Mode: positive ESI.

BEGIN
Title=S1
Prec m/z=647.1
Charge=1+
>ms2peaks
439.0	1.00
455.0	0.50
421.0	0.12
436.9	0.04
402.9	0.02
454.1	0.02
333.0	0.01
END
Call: Reads as inorganic or metal-containing ion. This scan alone may not settle the call. Eluted at 464 s. CE 35.

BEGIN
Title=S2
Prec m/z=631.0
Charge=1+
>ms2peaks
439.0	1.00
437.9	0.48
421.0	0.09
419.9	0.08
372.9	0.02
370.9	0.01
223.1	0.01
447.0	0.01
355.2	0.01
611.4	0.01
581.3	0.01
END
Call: Reads as inorganic or metal-containing ion. This scan alone may not settle the call. Eluted at 464 s. CE 35.

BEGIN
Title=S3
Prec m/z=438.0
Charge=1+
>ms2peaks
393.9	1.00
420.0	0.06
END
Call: Reads as inorganic or metal-containing ion. This scan alone may not settle the call. Eluted at 466 s. CE 35.

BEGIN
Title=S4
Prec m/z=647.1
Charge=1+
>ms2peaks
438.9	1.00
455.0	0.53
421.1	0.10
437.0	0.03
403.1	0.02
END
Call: Reads as inorganic or metal-containing ion. This scan alone may not settle the call. Eluted at 466 s. CE 35.

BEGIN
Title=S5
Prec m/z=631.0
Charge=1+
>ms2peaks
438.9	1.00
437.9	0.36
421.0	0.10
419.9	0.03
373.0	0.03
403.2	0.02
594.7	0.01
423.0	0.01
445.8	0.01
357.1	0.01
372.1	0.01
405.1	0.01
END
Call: Reads as inorganic or metal-containing ion. This scan alone may not settle the call. Eluted at 466 s. CE 35.

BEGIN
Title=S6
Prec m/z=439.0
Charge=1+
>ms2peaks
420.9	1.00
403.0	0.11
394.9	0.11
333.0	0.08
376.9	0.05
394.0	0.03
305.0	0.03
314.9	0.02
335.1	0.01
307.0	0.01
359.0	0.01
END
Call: Reads as inorganic or metal-containing ion. Eluted at 467 s. CE 35.

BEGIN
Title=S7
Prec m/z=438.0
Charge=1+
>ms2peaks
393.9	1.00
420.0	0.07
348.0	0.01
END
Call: Reads as inorganic or metal-containing ion. This scan alone may not settle the call. Eluted at 467 s. CE 35.

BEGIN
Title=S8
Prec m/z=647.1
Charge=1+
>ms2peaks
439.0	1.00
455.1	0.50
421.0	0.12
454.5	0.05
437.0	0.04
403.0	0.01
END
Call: Reads as inorganic or metal-containing ion. This scan alone may not settle the call. Eluted at 467 s. CE 35.

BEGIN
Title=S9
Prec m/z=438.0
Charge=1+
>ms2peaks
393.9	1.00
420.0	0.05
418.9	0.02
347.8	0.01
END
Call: Reads as inorganic or metal-containing ion. This scan alone may not settle the call. Eluted at 469 s. CE 35.

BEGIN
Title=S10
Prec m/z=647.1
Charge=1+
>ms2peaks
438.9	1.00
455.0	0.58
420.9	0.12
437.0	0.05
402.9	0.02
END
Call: Reads as inorganic or metal-containing ion. Eluted at 469 s. CE 35.

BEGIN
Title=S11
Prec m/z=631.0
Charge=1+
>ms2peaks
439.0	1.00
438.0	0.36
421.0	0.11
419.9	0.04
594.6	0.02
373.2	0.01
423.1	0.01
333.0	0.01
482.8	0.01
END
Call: Reads as inorganic or metal-containing ion. Eluted at 469 s. CE 35.

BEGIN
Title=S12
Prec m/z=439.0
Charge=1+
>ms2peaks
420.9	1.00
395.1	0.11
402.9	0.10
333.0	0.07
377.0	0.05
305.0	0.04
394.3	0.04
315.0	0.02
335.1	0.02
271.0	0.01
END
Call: Reads as inorganic or metal-containing ion. This scan alone may not settle the call. Eluted at 470 s. CE 35.

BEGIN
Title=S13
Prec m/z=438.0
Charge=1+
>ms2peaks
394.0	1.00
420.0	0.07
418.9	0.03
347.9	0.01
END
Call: Reads as inorganic or metal-containing ion. Eluted at 470 s. CE 35.

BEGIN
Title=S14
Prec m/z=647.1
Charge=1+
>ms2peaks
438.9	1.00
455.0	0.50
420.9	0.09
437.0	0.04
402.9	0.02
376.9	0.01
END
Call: Reads as inorganic or metal-containing ion. Eluted at 471 s. CE 35.

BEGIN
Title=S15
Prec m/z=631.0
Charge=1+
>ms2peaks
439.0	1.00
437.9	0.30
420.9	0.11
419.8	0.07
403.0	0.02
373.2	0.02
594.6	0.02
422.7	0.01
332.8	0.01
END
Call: Reads as inorganic or metal-containing ion. Eluted at 471 s. CE 35.

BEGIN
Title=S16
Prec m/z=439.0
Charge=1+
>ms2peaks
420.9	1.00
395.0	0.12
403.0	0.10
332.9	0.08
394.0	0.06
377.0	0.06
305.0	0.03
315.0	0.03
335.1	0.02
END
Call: Reads as inorganic or metal-containing ion. This scan alone may not settle the call. Eluted at 472 s. CE 35.

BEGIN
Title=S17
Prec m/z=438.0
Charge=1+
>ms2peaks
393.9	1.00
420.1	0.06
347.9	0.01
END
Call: Reads as inorganic or metal-containing ion. This scan alone may not settle the call. Eluted at 472 s. CE 35.

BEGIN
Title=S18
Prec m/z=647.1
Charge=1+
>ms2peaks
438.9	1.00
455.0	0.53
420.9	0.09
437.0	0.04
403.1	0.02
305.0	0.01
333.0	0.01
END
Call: Reads as inorganic or metal-containing ion. Eluted at 472 s. CE 35.

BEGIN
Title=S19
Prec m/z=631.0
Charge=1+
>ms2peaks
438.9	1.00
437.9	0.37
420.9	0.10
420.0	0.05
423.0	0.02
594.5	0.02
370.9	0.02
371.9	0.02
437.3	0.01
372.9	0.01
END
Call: Reads as inorganic or metal-containing ion. Eluted at 473 s. CE 35.

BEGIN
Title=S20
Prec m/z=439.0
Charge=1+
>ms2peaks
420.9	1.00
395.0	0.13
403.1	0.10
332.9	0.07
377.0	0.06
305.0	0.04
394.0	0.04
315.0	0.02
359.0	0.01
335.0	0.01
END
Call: Reads as inorganic or metal-containing ion. This scan alone may not settle the call. Eluted at 474 s. CE 35.

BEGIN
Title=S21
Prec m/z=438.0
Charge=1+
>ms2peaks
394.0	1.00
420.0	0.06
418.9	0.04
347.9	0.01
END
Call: Reads as inorganic or metal-containing ion. This scan alone may not settle the call. Eluted at 474 s. CE 35.

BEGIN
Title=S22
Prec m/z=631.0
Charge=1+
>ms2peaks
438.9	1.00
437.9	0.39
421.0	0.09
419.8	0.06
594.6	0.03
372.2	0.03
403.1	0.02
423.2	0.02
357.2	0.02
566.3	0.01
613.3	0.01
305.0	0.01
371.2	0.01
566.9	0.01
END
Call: Reads as inorganic or metal-containing ion. Eluted at 474 s. CE 35.

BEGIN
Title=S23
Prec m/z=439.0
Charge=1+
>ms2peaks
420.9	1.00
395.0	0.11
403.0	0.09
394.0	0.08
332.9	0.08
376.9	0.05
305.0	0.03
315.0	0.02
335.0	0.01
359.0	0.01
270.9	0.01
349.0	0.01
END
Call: Reads as inorganic or metal-containing ion. Eluted at 475 s. CE 35.

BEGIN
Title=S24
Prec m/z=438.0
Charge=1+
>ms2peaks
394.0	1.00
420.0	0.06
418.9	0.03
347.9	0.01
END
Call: Reads as inorganic or metal-containing ion. This scan alone may not settle the call. Eluted at 475 s. CE 35.

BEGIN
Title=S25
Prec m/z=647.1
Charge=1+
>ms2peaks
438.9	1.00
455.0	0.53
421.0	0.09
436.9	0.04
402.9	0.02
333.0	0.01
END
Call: Reads as inorganic or metal-containing ion. Eluted at 476 s. CE 35.

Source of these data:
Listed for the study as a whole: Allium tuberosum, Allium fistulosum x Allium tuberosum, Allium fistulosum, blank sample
Mass spectrometer: LTQ-FT (Thermo Fisher Scientific)
Run details: cultivar: Nakamidori; organism: Allium fistulosum x Allium tuberosum; tissue: leaf
Study: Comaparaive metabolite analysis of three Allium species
